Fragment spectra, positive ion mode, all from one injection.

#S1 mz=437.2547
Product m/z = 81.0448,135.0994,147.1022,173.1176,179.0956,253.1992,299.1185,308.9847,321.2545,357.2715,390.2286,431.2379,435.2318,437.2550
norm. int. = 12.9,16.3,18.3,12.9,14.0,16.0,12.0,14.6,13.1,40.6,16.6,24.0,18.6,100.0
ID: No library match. No confident formula. Small ions: 173.1176 C9H17O3+, 147.1022 C7H15O3+, 81.0448 C4H5N2+. It comes off at 5.9 min.

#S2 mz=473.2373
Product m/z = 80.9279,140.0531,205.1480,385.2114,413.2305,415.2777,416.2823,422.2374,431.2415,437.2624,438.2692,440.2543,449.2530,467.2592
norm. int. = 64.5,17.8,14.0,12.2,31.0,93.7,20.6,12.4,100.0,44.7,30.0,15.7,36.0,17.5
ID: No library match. No confident formula. Mass differences fit HCl to 437.2624. It comes off at 5.9 min.

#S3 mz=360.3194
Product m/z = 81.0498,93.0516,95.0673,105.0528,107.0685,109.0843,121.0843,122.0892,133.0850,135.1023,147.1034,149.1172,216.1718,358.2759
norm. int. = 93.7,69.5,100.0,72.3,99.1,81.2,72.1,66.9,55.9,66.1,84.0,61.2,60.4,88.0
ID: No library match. No confident formula. Small ions: 149.1172 C7H17O3+, 135.1023 C6H15O3+. It comes off at 5.9 min.

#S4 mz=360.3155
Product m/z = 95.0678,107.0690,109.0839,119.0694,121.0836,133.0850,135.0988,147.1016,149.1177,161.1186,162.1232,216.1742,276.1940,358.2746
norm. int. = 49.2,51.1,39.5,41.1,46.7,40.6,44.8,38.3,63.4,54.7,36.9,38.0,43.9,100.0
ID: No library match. No confident formula. Small ions: 149.1177 C7H17O3+, 119.0694 C5H11O3+. It comes off at 5.9 min.

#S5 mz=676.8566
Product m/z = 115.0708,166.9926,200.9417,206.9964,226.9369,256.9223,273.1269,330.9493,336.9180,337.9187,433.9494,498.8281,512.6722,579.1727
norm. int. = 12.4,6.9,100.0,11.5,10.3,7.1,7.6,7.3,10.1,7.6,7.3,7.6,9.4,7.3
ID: Likely inorganic or metal-containing ion. Estimated probability 0.65. It comes off at 6.2 min.

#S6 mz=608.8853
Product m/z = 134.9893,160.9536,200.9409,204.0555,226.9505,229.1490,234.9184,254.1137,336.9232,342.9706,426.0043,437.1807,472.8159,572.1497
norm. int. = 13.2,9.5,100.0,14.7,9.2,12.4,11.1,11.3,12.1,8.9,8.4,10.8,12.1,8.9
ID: Likely inorganic or metal-containing ion. A better scan would help confirm this. Estimated probability 0.71. It comes off at 6.3 min.

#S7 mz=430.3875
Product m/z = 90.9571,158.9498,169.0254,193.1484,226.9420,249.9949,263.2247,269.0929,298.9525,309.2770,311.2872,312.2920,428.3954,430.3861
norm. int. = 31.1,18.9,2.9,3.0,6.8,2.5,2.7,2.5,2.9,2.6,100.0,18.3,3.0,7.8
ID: Tentative composition C25H52NO4+. A better scan would help confirm this. Some main peaks are unassigned, so the spectrum may be mixed. It comes off at 6.3 min.

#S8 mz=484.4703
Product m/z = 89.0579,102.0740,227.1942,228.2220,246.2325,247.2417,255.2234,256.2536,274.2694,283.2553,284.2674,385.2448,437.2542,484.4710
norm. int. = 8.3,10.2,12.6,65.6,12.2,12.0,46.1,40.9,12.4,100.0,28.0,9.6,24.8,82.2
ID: Tentative composition C30H62NO3+. A better scan would help confirm this. Some main peaks are unassigned, so the spectrum may be mixed. It comes off at 6.6 min.

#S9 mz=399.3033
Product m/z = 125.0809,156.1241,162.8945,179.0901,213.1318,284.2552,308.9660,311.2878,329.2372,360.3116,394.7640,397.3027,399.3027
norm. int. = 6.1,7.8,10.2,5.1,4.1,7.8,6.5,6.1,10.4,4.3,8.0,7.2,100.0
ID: Tentative composition C25H39N2O2+. A better scan would help confirm this. It comes off at 6.7 min.

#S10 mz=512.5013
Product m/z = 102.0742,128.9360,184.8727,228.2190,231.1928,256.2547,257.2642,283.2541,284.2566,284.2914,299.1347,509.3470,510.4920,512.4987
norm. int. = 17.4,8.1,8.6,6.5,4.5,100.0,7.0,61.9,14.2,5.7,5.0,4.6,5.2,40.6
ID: Tentative composition C32H66NO3+. A better scan would help confirm this. Some main peaks are unassigned, so the spectrum may be mixed. It comes off at 6.7 min.

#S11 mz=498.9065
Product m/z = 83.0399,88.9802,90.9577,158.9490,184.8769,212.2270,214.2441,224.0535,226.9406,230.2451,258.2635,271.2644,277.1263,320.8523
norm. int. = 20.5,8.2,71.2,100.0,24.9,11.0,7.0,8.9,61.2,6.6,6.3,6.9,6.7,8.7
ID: Likely inorganic or metal-containing ion. A better scan would help confirm this. Estimated probability 0.56. It comes off at 6.8 min.

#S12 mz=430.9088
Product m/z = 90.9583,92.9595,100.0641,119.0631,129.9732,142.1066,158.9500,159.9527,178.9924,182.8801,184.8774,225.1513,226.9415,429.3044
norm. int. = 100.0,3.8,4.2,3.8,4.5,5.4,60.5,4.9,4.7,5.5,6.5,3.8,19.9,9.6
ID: Likely inorganic or metal-containing ion. Estimated probability 0.80. It comes off at 6.9 min.

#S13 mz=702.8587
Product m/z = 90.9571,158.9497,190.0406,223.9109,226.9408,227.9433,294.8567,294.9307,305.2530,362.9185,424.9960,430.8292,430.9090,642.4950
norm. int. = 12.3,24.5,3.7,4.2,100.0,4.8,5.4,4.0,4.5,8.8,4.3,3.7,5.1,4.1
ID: Reads as salt cluster ion (C7H14O21P2Na9+). A better scan would help confirm this. Estimated probability 0.79. It comes off at 6.9 min.

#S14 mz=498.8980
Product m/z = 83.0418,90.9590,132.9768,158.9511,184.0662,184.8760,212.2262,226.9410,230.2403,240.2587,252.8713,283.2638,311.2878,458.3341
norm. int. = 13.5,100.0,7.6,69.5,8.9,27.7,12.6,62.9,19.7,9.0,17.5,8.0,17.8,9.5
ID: Likely inorganic or metal-containing ion. Estimated probability 0.80. It comes off at 6.9 min.

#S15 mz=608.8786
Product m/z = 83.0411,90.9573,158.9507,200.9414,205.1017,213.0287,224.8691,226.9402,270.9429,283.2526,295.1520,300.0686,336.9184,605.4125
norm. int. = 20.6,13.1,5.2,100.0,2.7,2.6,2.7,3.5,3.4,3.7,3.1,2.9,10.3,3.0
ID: Likely inorganic or metal-containing ion. Estimated probability 0.80. It comes off at 6.9 min.

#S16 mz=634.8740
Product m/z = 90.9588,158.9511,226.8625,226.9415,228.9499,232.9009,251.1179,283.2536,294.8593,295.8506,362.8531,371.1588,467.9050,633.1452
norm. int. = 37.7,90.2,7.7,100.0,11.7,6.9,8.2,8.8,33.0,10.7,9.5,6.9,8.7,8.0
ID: Likely inorganic or metal-containing ion. Estimated probability 0.65. It comes off at 6.9 min.

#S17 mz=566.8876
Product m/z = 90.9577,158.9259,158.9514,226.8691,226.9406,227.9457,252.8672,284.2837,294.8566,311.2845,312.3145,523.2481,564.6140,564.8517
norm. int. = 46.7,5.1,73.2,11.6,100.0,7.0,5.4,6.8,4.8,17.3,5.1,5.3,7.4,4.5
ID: Likely inorganic or metal-containing ion. Estimated probability 0.80. It comes off at 7.0 min.

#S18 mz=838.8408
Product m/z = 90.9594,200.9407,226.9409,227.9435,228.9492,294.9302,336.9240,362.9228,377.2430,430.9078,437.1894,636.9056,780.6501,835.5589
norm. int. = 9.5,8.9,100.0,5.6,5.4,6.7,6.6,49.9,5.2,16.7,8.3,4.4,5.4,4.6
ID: Reads as salt cluster ion (C12H12O24Na13+). A better scan would help confirm this. Estimated probability 0.70. It comes off at 7.0 min.

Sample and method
MS platform: maXis
Study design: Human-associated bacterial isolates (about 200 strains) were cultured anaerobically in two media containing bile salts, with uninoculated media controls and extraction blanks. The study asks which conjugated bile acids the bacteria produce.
Time: 72 h anaerobic incubation
Method: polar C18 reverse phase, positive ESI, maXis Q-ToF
Strain: Gardnerella vaginalis JCP8151A
Run type: medium control
Extract: methanol
Medium: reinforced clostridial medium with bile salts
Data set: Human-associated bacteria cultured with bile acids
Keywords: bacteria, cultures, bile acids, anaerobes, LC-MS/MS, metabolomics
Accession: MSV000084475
